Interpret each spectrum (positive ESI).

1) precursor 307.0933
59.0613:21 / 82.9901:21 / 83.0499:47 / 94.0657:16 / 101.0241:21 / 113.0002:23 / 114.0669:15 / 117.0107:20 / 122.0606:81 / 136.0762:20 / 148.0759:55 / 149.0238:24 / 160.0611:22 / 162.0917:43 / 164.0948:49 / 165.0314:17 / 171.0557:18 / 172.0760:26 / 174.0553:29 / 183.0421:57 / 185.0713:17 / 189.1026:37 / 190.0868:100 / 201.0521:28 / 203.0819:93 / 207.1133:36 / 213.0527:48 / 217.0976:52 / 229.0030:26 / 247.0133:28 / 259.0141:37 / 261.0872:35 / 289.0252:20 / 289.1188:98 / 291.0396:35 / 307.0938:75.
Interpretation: Low-mass fragments fit 101.0241 C4H5O3+, 94.0657 C6H8N+, 59.0613 C2H7N2+. Formula: undetermined. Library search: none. Eluted at 1.6 min.

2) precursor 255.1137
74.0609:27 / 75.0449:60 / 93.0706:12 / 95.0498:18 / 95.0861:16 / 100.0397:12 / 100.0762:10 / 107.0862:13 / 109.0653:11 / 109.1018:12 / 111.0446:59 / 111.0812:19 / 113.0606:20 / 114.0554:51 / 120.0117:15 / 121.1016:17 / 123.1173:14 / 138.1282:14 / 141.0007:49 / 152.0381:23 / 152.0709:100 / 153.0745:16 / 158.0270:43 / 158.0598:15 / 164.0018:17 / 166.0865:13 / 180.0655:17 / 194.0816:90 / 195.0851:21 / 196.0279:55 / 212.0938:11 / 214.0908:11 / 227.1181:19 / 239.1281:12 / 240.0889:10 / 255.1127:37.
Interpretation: Low-mass fragments fit 123.1173 C9H15+, 121.1016 C9H13+, 109.1018 C8H13+, 107.0862 C8H11+, 95.0861 C7H11+, 93.0706 C7H9+, 75.0449 C3H7O2+, 74.0609 C3H8NO+. Formula: undetermined. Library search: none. Eluted at 1.9 min.

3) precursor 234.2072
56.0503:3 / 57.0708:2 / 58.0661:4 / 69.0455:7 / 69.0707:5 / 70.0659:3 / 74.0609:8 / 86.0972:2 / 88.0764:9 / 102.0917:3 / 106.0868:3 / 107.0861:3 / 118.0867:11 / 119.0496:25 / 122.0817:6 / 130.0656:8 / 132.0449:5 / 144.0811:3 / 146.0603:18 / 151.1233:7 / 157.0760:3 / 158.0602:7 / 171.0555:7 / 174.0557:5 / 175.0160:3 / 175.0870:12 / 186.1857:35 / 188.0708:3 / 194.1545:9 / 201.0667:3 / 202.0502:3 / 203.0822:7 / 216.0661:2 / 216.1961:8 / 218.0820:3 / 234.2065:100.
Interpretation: Tentative composition C12H28NO3+. Eluted at 1.9 min.

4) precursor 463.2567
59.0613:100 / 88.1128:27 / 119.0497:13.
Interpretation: Low-mass fragments fit 88.1128 C5H14N+, 59.0613 C2H7N2+. Formula: undetermined. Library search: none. Eluted at 1.9 min.

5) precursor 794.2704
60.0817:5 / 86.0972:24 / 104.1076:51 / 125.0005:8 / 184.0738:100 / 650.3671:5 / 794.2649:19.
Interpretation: Low-mass fragments fit 104.1076 C5H14NO+, 86.0972 C5H12N+. Often a marker: 104.1076 (choline); isomers are possible. Formula: undetermined. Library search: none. Eluted at 2.1 min.

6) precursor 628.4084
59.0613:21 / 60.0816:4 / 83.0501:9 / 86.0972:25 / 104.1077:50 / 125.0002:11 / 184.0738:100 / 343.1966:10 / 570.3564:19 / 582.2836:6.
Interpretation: Low-mass fragments fit 104.1077 C5H14NO+, 86.0972 C5H12N+, 59.0613 C2H7N2+. Often a marker: 104.1077 (choline); isomers are possible. Formula: undetermined. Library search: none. Eluted at 3.2 min.

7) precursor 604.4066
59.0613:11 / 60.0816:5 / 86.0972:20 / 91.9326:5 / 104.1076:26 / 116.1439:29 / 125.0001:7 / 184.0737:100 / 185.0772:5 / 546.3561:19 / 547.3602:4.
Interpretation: Low-mass fragments fit 116.1439 C7H18N+, 104.1076 C5H14NO+, 86.0972 C5H12N+, 60.0816 C3H10N+, 59.0613 C2H7N2+. Often a marker: 104.1076 (choline); isomers are possible. Formula: undetermined. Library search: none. Eluted at 3.4 min.

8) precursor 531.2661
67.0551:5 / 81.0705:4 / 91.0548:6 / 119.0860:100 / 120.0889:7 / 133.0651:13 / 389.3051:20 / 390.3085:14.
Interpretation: Low-mass fragments fit 119.0860 C9H11+, 91.0548 C7H7+. Formula: undetermined. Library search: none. Eluted at 3.8 min.

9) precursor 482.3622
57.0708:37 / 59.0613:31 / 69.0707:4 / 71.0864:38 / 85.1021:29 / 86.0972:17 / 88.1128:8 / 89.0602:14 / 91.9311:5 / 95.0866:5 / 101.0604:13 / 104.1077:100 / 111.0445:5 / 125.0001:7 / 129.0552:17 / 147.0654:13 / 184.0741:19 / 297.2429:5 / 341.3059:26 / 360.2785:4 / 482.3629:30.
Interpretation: Low-mass fragments fit 104.1077 C5H14NO+, 89.0602 C4H9O2+, 88.1128 C5H14N+, 86.0972 C5H12N+, 85.1021 C6H13+, 71.0864 C5H11+, 59.0613 C2H7N2+, 57.0708 C4H9+. Often a marker: 104.1077 (choline); isomers are possible. Formula: undetermined. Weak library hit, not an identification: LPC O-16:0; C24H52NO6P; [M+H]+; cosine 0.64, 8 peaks. Eluted at 5.4 min.

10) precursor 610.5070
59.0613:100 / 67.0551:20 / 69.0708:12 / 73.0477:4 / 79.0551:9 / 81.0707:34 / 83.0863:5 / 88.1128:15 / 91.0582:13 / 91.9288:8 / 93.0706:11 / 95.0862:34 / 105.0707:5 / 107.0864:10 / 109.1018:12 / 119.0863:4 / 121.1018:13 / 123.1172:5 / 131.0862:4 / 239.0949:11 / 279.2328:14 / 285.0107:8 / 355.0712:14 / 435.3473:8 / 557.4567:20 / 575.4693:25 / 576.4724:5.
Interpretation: Ion formula C36H68NO6+; adduct and structure open. Estimated probability 0.91. Eluted at 6.0 min.
Assigned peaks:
575.4693 C36H63O5+ loss of H2O + NH3
557.4567 C36H61O4+ loss of 2 H2O + NH3
435.3473 C27H47O4+ loss of C9H21NO2
279.2328 C18H31O2+
131.0862 C10H11+
123.1172 C9H15+
121.1018 C9H13+
119.0863 C9H11+
109.1018 C8H13+
107.0864 C8H11+
105.0707 C8H9+
95.0862 C7H11+
93.0706 C7H9+
83.0863 C6H11+
81.0707 C6H9+
79.0551 C6H7+
69.0708 C5H9+
67.0551 C5H7+

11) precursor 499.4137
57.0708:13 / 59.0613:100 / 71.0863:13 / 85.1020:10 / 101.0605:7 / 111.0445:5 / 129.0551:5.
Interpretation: Low-mass fragments fit 85.1020 C6H13+, 71.0863 C5H11+, 59.0613 C2H7N2+, 57.0708 C4H9+. Candidate ion formulas, none certain: C28H55N2O5+ (85% of fragment height). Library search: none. Eluted at 6.1 min.

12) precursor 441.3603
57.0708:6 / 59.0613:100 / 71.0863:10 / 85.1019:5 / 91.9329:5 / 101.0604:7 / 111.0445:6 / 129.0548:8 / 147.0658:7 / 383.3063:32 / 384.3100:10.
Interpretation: Low-mass fragments fit 71.0863 C5H11+, 59.0613 C2H7N2+, 57.0708 C4H9+. Formula: undetermined. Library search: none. Eluted at 6.2 min.

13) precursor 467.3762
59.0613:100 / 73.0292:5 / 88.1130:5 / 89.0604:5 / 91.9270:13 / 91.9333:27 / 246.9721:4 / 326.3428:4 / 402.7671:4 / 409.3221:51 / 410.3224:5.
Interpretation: Low-mass fragments fit 89.0604 C4H9O2+, 88.1130 C5H14N+, 59.0613 C2H7N2+. Formula: undetermined. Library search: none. Eluted at 6.3 min.

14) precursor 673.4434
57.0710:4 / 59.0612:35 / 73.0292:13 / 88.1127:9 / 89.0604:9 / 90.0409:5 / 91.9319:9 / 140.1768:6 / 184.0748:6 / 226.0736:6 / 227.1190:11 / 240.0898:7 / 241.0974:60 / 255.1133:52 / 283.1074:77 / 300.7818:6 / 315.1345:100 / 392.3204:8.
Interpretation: Low-mass fragments fit 89.0604 C4H9O2+, 88.1127 C5H14N+, 73.0292 C3H5O2+, 59.0612 C2H7N2+. Formula: undetermined. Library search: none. Eluted at 7.1 min.

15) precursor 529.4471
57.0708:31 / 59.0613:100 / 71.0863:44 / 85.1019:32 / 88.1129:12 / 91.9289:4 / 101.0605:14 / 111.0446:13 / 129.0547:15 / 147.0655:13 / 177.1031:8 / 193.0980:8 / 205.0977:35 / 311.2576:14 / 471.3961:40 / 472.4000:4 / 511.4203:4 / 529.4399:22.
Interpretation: Low-mass fragments fit 88.1129 C5H14N+, 85.1019 C6H13+, 71.0863 C5H11+, 59.0613 C2H7N2+, 57.0708 C4H9+. Formula: undetermined. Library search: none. Eluted at 8.9 min.

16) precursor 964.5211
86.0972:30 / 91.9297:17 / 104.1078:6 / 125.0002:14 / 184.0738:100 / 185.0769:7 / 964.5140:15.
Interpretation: Low-mass fragments fit 104.1078 C5H14NO+, 86.0972 C5H12N+. Formula: undetermined. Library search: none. Eluted at 9.0 min.

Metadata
Organism: Homo sapiens
MS platform: Q-Exactive
Preparation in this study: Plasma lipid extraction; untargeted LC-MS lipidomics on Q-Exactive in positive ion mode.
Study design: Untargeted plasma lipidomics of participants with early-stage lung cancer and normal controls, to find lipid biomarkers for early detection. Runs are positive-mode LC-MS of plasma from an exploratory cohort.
Clinical group: normal control
Material: plasma
Method: positive mode LC-MS, Q-Exactive
Dataset: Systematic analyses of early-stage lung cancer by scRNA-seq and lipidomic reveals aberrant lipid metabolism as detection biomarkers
